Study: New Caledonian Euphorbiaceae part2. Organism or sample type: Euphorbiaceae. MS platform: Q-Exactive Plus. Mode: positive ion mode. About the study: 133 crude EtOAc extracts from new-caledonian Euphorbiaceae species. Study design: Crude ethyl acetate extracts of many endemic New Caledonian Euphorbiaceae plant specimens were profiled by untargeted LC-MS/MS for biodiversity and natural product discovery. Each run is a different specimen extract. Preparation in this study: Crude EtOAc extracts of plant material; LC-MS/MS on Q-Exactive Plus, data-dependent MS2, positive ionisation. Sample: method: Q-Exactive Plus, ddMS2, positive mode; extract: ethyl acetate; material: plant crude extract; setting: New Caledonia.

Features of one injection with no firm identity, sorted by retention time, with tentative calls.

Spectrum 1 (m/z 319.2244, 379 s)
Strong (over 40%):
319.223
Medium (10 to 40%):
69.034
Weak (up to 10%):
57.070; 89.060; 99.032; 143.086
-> Fragments with one fitting formula: 89.060 C4H9O2+, 69.034 C4H5O+, 57.070 C4H9+.

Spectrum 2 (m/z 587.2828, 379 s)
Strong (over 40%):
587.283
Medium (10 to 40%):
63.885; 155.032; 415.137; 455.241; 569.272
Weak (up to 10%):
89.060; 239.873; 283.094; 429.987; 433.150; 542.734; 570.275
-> Fragments with one fitting formula: 89.060 C4H9O2+.

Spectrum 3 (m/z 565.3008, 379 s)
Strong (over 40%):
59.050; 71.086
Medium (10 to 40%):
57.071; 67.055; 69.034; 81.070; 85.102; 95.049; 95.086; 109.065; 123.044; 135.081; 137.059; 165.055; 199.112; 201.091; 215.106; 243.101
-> Fragments with one fitting formula: 135.081 C9H11O+, 123.044 C7H7O2+, 109.065 C7H9O+, 95.086 C7H11+, 95.049 C6H7O+, 85.102 C6H13+, 81.070 C6H9+, 71.086 C5H11+, 69.034 C4H5O+, 67.055 C5H7+.

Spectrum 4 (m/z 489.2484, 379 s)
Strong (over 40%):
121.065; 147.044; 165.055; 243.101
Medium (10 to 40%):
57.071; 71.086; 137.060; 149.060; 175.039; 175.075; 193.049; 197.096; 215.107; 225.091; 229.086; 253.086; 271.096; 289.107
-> Fragments with one fitting formula: 121.065 C8H9O+, 71.086 C5H11+.

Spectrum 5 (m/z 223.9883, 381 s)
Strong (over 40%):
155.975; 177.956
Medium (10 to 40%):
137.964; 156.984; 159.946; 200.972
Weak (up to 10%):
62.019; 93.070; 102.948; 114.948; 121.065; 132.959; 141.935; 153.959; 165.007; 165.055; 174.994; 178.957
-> Likely inorganic or metal-containing ion. Estimated probability 0.80.

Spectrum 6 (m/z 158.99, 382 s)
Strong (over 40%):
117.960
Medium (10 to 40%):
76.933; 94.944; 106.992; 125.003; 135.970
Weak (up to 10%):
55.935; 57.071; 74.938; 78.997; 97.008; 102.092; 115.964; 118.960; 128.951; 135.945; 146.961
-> Likely inorganic or metal-containing ion. Estimated probability 0.80.

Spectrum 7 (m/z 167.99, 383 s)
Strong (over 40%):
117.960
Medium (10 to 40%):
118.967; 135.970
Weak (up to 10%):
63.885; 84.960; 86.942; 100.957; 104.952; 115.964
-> Likely inorganic or metal-containing ion. Estimated probability 0.80.

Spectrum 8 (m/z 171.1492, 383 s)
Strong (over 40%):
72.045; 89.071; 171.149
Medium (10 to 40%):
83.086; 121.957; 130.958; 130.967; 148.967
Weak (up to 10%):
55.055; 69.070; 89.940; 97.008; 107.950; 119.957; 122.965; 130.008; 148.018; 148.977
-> Fragments with one fitting formula: 89.071 C3H9N2O+, 83.086 C6H11+, 72.045 C3H6NO+, 55.055 C4H7+.

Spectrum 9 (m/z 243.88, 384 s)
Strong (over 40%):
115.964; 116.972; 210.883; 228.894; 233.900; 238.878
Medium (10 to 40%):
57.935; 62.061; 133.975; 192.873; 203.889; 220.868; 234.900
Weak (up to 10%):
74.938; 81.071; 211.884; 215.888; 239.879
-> Likely inorganic or metal-containing ion. Estimated probability 0.80.

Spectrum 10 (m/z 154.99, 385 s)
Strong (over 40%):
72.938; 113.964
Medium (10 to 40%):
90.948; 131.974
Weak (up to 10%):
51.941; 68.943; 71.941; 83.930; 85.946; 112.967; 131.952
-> Likely inorganic or metal-containing ion. Estimated probability 0.80.

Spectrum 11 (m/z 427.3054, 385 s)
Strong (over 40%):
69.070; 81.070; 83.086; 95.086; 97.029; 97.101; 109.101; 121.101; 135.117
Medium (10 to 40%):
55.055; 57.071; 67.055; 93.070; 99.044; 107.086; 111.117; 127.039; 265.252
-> Fragments with one fitting formula: 135.117 C10H15+, 127.039 C6H7O3+, 121.101 C9H13+, 111.117 C8H15+, 109.101 C8H13+, 107.086 C8H11+, 99.044 C5H7O2+, 97.101 C7H13+, 97.029 C5H5O2+, 95.086 C7H11+, 93.070 C7H9+, 83.086 C6H11+, 81.070 C6H9+, 69.070 C5H9+, 67.055 C5H7+.

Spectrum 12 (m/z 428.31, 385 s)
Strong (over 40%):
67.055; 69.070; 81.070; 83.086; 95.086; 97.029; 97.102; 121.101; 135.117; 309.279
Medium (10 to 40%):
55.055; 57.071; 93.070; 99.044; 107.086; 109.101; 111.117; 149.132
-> Fragments with one fitting formula: 149.132 C11H17+, 135.117 C10H15+, 121.101 C9H13+, 111.117 C8H15+, 109.101 C8H13+, 107.086 C8H11+, 99.044 C5H7O2+, 97.102 C7H13+, 97.029 C5H5O2+, 95.086 C7H11+, 93.070 C7H9+, 83.086 C6H11+, 81.070 C6H9+, 69.070 C5H9+, 67.055 C5H7+.

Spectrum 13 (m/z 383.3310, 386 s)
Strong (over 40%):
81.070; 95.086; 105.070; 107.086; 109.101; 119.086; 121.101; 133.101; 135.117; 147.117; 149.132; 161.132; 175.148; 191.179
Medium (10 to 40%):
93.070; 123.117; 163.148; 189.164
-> Fragments with one fitting formula: 149.132 C11H17+, 135.117 C10H15+, 133.101 C10H13+, 123.117 C9H15+, 121.101 C9H13+, 119.086 C9H11+, 109.101 C8H13+, 107.086 C8H11+, 105.070 C8H9+, 95.086 C7H11+, 93.070 C7H9+, 81.070 C6H9+.

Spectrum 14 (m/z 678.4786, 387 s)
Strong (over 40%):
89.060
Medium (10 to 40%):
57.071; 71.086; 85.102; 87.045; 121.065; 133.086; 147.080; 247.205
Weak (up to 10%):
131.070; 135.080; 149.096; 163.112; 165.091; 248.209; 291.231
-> Fragments with one fitting formula: 149.096 C10H13O+, 133.086 C6H13O3+, 121.065 C8H9O+, 89.060 C4H9O2+, 87.045 C4H7O2+, 85.102 C6H13+, 71.086 C5H11+.

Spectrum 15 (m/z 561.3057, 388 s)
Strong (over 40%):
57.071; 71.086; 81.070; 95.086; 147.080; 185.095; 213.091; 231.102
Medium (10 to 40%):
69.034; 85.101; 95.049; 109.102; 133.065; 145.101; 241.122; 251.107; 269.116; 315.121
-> Fragments with one fitting formula: 109.102 C8H13+, 95.086 C7H11+, 95.049 C6H7O+, 85.101 C6H13+, 81.070 C6H9+, 71.086 C5H11+, 69.034 C4H5O+.

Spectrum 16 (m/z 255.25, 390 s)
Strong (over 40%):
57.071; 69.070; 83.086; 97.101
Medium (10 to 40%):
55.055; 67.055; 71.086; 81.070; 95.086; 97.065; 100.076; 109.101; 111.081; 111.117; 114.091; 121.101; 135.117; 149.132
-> Unassigned.

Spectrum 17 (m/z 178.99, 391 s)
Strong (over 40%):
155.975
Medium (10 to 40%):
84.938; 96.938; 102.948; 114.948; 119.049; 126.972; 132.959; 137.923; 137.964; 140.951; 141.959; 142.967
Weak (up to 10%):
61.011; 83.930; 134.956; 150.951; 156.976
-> Likely inorganic or metal-containing ion. Estimated probability 0.80.

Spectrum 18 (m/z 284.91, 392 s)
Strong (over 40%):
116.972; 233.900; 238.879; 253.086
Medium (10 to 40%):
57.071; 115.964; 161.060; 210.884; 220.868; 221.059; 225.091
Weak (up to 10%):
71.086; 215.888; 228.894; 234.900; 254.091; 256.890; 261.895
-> Likely inorganic or metal-containing ion. Estimated probability 0.80.

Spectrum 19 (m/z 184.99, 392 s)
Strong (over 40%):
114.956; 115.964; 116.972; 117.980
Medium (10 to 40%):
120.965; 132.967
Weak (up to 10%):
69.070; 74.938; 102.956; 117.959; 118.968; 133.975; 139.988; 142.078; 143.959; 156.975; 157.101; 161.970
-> Likely inorganic or metal-containing ion. Estimated probability 0.80.

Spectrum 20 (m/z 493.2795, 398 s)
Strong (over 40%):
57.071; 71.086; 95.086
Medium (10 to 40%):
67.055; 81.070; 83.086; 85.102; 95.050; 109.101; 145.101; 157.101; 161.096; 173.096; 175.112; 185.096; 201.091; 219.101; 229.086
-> Fragments with one fitting formula: 145.101 C11H13+, 109.101 C8H13+, 95.086 C7H11+, 95.050 C6H7O+, 85.102 C6H13+, 83.086 C6H11+, 81.070 C6H9+, 71.086 C5H11+, 67.055 C5H7+.

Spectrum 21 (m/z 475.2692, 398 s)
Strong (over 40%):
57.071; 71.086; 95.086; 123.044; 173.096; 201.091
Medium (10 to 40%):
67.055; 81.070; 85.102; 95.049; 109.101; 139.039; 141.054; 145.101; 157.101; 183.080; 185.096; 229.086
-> Fragments with one fitting formula: 173.096 C12H13O+, 139.039 C7H7O3+, 123.044 C7H7O2+, 109.101 C8H13+, 95.086 C7H11+, 95.049 C6H7O+, 85.102 C6H13+, 81.070 C6H9+, 71.086 C5H11+, 67.055 C5H7+.

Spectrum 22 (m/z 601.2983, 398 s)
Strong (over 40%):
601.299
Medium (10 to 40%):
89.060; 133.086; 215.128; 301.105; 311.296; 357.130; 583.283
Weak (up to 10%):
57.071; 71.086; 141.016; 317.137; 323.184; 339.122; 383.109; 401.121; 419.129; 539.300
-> Fragments with one fitting formula: 133.086 C6H13O3+, 89.060 C4H9O2+.

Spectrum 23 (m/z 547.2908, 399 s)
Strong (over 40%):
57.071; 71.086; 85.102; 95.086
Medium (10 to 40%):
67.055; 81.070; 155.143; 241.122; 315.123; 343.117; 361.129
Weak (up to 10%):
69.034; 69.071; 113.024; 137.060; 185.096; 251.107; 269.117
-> Fragments with one fitting formula: 155.143 C10H19O+, 137.060 C8H9O2+, 113.024 C5H5O3+, 95.086 C7H11+, 85.102 C6H13+, 81.070 C6H9+.

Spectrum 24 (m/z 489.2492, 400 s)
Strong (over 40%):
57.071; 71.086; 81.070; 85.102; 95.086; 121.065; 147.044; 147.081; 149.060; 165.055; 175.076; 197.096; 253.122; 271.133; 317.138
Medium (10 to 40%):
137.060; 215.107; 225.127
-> Fragments with one fitting formula: 121.065 C8H9O+, 95.086 C7H11+, 85.102 C6H13+, 81.070 C6H9+.

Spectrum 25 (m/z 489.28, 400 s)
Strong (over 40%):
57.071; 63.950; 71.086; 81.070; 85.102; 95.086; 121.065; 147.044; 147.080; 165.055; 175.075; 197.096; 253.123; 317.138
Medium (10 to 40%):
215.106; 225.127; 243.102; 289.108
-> Fragments with one fitting formula: 147.080 C10H11O+, 121.065 C8H9O+, 95.086 C7H11+, 85.102 C6H13+, 81.070 C6H9+.
